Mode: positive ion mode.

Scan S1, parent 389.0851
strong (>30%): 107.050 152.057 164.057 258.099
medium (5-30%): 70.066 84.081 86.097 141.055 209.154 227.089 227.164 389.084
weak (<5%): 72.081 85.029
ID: Fragments with one fitting formula: 164.057 C6H6N5O+, 141.055 C7H9O3+, 107.050 C7H7O+, 86.097 C5H12N+, 84.081 C5H10N+, 70.066 C4H8N+. Formula candidates: C15H21N2O6S2+ (score 0.08, explains 93%). Elutes at 366 s.

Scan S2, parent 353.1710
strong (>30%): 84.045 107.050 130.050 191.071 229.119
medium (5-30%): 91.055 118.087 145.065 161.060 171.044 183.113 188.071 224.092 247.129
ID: Ion formula probably C17H25N2O6+. Elutes at 443 s.
Peaks: 247.129 = C10H19N2O5+; 229.119 = C10H17N2O4+; 224.092 = C11H14NO4+; 191.071 = C11H11O3+; 188.071 = C11H10NO2+; 183.113 = C9H15N2O2+; 171.044 = C11H7O2+; 161.060 = C10H9O2+; 145.065 = C10H9O+; 130.050 = C5H8NO3+; 118.087 = C5H12NO2+; 107.050 = C7H7O+; 91.055 = C7H7+; 84.045 = C4H6NO+

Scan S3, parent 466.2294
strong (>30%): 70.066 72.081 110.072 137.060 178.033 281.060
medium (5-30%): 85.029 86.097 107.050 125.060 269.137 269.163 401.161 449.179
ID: Fragments with one fitting formula: 125.060 C7H9O2+, 110.072 C5H8N3+, 107.050 C7H7O+, 86.097 C5H12N+, 85.029 C4H5O2+, 72.081 C4H10N+. Often a marker: 110.072 (histidine immonium); isomers are possible. Elutes at 421 s.

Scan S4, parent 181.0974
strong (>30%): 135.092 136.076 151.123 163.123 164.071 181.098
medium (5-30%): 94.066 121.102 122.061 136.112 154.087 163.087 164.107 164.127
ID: Composition C9H13N2O2+; not identified further. Elutes at 418 s.
Peaks: 181.098 = C9H13N2O2+ precursor; 164.071 = C9H10NO2+ (loss of NH3); 163.087 = C9H11N2O+ (loss of H2O); 154.087 = C8H12NO2+ (loss of HCN); 136.076 = C8H10NO+ (loss of CH3NO); 135.092 = C8H11N2+ (loss of CH2O2); 122.061 = C7H8NO+ (loss of C2H5NO); 94.066 = C6H8N+ (loss of C3H5NO2)

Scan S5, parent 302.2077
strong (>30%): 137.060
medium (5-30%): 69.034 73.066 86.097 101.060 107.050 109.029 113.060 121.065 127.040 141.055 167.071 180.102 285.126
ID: Ion formula probably C14H28N3O4+. This spectrum alone may not be enough to confirm it. Elutes at 381 s.
Peaks: 141.055 = C7H9O3+; 137.060 = C8H9O2+; 127.040 = C6H7O3+; 121.065 = C8H9O+; 113.060 = C6H9O2+; 109.029 = C6H5O2+; 107.050 = C7H7O+; 101.060 = C5H9O2+; 86.097 = C5H12N+; 73.066 = C4H9O+; 69.034 = C4H5O+

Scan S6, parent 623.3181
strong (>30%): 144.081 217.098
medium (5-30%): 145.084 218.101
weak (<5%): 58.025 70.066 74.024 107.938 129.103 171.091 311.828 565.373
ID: Fragments with one fitting formula: 144.081 C10H10N+. Formula candidates: C31H47N2O11+ (score 0.29, explains 66%). Elutes at 390 s.

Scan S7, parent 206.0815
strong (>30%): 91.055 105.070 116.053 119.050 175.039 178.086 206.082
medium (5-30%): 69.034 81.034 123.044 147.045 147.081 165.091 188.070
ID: Ion formula probably C11H12NO3+. Elutes at 369 s.
Peaks: 206.082 = C11H12NO3+ precursor; 188.070 = C11H10NO2+ (loss of H2O); 178.086 = C10H12NO2+ (loss of CO); 175.039 = C10H7O3+ (loss of CH5N); 147.081 = C10H11O+ (loss of CHNO2); 147.045 = C9H7O2+ (loss of C2H5NO); 123.044 = C7H7O2+ (loss of C4H5NO); 119.050 = C8H7O+ (loss of C3H5NO2); 105.070 = C8H9+; 91.055 = C7H7+; 81.034 = C5H5O+; 69.034 = C4H5O+

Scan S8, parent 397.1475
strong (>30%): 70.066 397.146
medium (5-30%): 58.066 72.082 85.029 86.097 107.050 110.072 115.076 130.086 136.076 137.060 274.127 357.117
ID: Fragments with one fitting formula: 136.076 C8H10NO+, 130.086 C6H12NO2+, 115.076 C6H11O2+, 110.072 C5H8N3+, 107.050 C7H7O+, 86.097 C5H12N+, 85.029 C4H5O2+, 72.082 C4H10N+, 70.066 C4H8N+. Often a marker: 136.076 (tyrosine immonium), 110.072 (histidine immonium), 86.097 (leucine or isoleucine immonium); isomers are possible. Elutes at 392 s.

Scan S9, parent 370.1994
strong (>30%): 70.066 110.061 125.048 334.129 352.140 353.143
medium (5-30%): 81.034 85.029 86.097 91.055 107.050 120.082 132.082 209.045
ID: Fragments with one fitting formula: 132.082 C9H10N+, 120.082 C8H10N+, 110.061 C6H8NO+, 107.050 C7H7O+, 91.055 C7H7+, 86.097 C5H12N+, 85.029 C4H5O2+, 81.034 C5H5O+. Often a marker: 120.082 (phenylalanine immonium), 91.055 (benzyl or tropylium), 86.097 (leucine or isoleucine immonium); isomers are possible. Elutes at 375 s.

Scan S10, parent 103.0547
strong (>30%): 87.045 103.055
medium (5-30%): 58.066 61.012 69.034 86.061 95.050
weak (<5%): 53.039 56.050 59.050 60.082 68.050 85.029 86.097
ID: Composition C8H7+; not identified further. Possibly formed in the source. Elutes at 395 s.

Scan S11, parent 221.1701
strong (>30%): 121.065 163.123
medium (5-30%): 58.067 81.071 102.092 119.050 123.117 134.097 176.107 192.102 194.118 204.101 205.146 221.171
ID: Fragments with one fitting formula: 102.092 C5H12NO+. Elutes at 377 s.

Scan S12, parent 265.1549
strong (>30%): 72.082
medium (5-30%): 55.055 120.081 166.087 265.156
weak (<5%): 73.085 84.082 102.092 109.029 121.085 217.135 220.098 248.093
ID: [M+H]+ of C14H20N2O3; a weak lead is Valylphenylalanine, CC(C)C(N)C(=O)NC(Cc1ccccc1)C(=O)O or something close to it. Likely class: Carboxylic acids and derivatives. Elutes at 411 s.
Possible structures for C14H20N2O3 [M+H]+ (probability): 0.54 Valylphenylalanine, CC(C)C(N)C(=O)NC(Cc1ccccc1)C(=O)O; 0.46 other
Peaks: 265.156 = C14H21N2O3+ precursor; 166.087 = C9H12NO2+ (loss of C5H9NO); 120.081 = C8H10N+; 102.092 = C5H12NO+; 72.082 = C4H10N+; 55.055 = C4H7+

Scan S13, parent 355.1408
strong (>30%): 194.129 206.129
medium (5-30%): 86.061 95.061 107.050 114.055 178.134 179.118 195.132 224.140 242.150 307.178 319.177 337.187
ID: Fragments with one fitting formula: 114.055 C5H8NO2+, 107.050 C7H7O+, 95.061 C5H7N2+, 86.061 C4H8NO+. Elutes at 398 s.

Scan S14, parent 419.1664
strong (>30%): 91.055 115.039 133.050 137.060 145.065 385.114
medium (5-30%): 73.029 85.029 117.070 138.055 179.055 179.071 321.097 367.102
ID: Formula candidates: C17H27N2O10+ (score 0.78, explains 80%). If C17H27N2O10+: fragments: 321.097 C16H17O7+, 179.071 C10H11O3+, 179.055 C6H11O6+, 145.065 C10H9O+, 138.055 C7H8NO2+, 137.060 C8H9O2+, 133.050 C5H9O4+, 117.070 C9H9+, 115.039 C5H7O3+, 91.055 C7H7+, 85.029 C4H5O2+, 73.029 C3H5O2+. Elutes at 395 s.

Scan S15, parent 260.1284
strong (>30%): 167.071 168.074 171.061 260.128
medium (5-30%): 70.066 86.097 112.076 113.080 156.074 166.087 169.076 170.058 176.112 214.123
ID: C15H18NO3+; most likely C15H17NO3 as [M+H]+. No structure assigned. Some main peaks are unassigned, so the spectrum may be mixed. Elutes at 377 s.

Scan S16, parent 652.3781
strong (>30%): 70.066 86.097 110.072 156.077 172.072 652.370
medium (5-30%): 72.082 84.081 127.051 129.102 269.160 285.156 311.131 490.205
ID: Fragments with one fitting formula: 156.077 C6H10N3O2+, 129.102 C6H13N2O+, 127.051 C5H7N2O2+, 110.072 C5H8N3+, 86.097 C5H12N+, 84.081 C5H10N+, 72.082 C4H10N+, 70.066 C4H8N+. Often a marker: 110.072 (histidine immonium), 86.097 (leucine or isoleucine immonium), 84.081 (lysine or pipecolate immonium); isomers are possible. Elutes at 428 s.

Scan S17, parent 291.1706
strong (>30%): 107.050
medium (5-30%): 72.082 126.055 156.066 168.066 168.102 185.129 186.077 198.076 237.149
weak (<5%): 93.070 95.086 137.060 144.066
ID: C16H23N2O3+; most likely C16H22N2O3 as [M+H]+. No structure assigned. Elutes at 398 s.
Peaks: 237.149 = C14H21O3+ (loss of C2H2N2); 185.129 = C9H17N2O2+; 168.102 = C9H14NO2+; 168.066 = C8H10NO3+; 156.066 = C7H10NO3+; 144.066 = C6H10NO3+; 137.060 = C8H9O2+; 126.055 = C6H8NO2+; 107.050 = C7H7O+; 95.086 = C7H11+; 93.070 = C7H9+; 72.082 = C4H10N+

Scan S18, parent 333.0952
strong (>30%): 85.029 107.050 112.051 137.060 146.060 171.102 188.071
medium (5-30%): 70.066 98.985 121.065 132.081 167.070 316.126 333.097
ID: Fragments with one fitting formula: 171.102 C9H15O3+, 146.060 C9H8NO+, 132.081 C9H10N+, 121.065 C8H9O+, 112.051 C4H6N3O+, 107.050 C7H7O+, 85.029 C4H5O2+, 70.066 C4H8N+. Often a marker: 70.066 (proline immonium); isomers are possible. Elutes at 420 s.

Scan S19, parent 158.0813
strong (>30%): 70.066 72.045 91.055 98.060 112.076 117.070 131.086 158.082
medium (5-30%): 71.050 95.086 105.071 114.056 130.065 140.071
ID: C7H12NO3+; most likely C7H11NO3 as [M+H]+. No structure assigned. Elutes at 435 s.
Peaks: 158.082 = C7H12NO3+ precursor; 140.071 = C7H10NO2+ (loss of H2O); 114.056 = C5H8NO2+ (loss of C2H4O); 112.076 = C6H10NO+ (loss of CH2O2); 98.060 = C5H8NO+ (loss of C2H4O2); 72.045 = C3H6NO+ (loss of C4H6O2); 71.050 = C4H7O+ (loss of C3H5NO2); 70.066 = C4H8N+ (loss of C3H4O3)

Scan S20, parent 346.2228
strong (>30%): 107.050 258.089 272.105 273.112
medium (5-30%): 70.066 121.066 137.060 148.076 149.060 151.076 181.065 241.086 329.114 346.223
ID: Ion formula probably C17H32NO6+. This spectrum alone may not be enough to confirm it. Elutes at 360 s.

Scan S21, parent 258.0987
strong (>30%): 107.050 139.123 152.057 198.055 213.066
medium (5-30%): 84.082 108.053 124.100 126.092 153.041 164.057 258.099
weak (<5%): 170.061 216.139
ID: Composition C12H12N5O2+; not identified further. This scan alone may not settle the call. Elutes at 370 s.

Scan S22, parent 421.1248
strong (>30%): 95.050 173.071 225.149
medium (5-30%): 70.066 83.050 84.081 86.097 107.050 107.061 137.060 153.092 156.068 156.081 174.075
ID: Formula candidates: C19H21N2O9+ (score 0.76, explains 88%). Top candidate: [M+H]+ of C19H20N2O9. If C19H21N2O9+: main product ions: 173.071 C10H9N2O+, 156.081 C11H10N+, 153.092 C9H13O2+, 137.060 C8H9O2+, 107.061 C6H7N2+, 107.050 C7H7O+, 95.050 C6H7O+, 86.097 C5H12N+, 84.081 C5H10N+, 83.050 C5H7O+, 70.066 C4H8N+. Elutes at 374 s.

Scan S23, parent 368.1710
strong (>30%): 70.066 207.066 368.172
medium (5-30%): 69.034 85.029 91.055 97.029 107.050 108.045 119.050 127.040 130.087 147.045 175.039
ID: Ion formula probably C18H26NO7+. Elutes at 406 s.
Peaks: 368.172 = C18H26NO7+ precursor; 207.066 = C11H11O4+; 175.039 = C10H7O3+; 147.045 = C9H7O2+; 130.087 = C6H12NO2+; 127.040 = C6H7O3+; 119.050 = C8H7O+; 108.045 = C6H6NO+; 107.050 = C7H7O+; 97.029 = C5H5O2+; 91.055 = C7H7+; 85.029 = C4H5O2+; 70.066 = C4H8N+; 69.034 = C4H5O+

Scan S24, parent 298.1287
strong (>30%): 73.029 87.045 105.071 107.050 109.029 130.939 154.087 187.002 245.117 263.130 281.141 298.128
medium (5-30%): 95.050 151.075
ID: Ion formula probably C14H20NO6+. Elutes at 434 s.
Peaks: 298.128 = C14H20NO6+ precursor; 154.087 = C8H12NO2+; 151.075 = C9H11O2+; 109.029 = C6H5O2+; 107.050 = C7H7O+; 105.071 = C8H9+; 95.050 = C6H7O+; 87.045 = C4H7O2+; 73.029 = C3H5O2+

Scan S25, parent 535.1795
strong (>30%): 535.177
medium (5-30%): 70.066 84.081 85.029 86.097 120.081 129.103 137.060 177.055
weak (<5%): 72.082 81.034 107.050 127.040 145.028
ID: Fragments with one fitting formula: 129.103 C6H13N2O+, 127.040 C6H7O3+, 120.081 C8H10N+, 107.050 C7H7O+, 86.097 C5H12N+, 85.029 C4H5O2+, 84.081 C5H10N+, 81.034 C5H5O+, 72.082 C4H10N+, 70.066 C4H8N+. Often a marker: 120.081 (phenylalanine immonium), 86.097 (leucine or isoleucine immonium), 84.081 (lysine or pipecolate immonium); isomers are possible. Elutes at 411 s.

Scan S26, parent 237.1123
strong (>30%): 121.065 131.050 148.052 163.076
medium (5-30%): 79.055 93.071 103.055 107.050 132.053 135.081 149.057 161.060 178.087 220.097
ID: C13H17O4+; most likely C13H16O4 as [M+H]+. No structure assigned. This scan alone may not settle the call. Elutes at 393 s.
Peaks: 163.076 = C10H11O2+ (loss of C3H6O2); 161.060 = C10H9O2+ (loss of C3H8O2); 148.052 = C9H8O2+•; 135.081 = C9H11O+; 131.050 = C9H7O+; 121.065 = C8H9O+; 107.050 = C7H7O+; 103.055 = C8H7+; 93.071 = C7H9+; 79.055 = C6H7+

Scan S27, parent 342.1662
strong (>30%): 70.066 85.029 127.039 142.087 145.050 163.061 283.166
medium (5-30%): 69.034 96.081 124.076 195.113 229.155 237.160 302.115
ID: Fragments with one fitting formula: 163.061 C6H11O5+, 145.050 C6H9O4+, 142.087 C7H12NO2+, 127.039 C6H7O3+, 124.076 C7H10NO+, 96.081 C6H10N+, 85.029 C4H5O2+, 69.034 C4H5O+. Often a marker: 163.061 (hexose oxonium); isomers are possible. Elutes at 363 s.

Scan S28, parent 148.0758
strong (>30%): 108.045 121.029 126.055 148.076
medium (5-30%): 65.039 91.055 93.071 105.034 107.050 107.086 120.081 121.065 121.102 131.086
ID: Composition C9H10NO+; not identified further. Elutes at 422 s.

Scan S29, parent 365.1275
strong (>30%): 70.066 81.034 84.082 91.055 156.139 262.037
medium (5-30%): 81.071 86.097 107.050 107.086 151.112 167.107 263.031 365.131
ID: Fragments with one fitting formula: 156.139 C9H18NO+, 151.112 C10H15O+, 107.086 C8H11+, 107.050 C7H7O+, 91.055 C7H7+, 86.097 C5H12N+, 84.082 C5H10N+, 81.071 C6H9+, 81.034 C5H5O+. Often a marker: 91.055 (benzyl or tropylium), 86.097 (leucine or isoleucine immonium), 84.082 (lysine or pipecolate immonium); isomers are possible. Elutes at 393 s.

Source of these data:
Source: Cyrtopodium glutiniferum
Mass spectrometer: Q Exactive Plus
Preparation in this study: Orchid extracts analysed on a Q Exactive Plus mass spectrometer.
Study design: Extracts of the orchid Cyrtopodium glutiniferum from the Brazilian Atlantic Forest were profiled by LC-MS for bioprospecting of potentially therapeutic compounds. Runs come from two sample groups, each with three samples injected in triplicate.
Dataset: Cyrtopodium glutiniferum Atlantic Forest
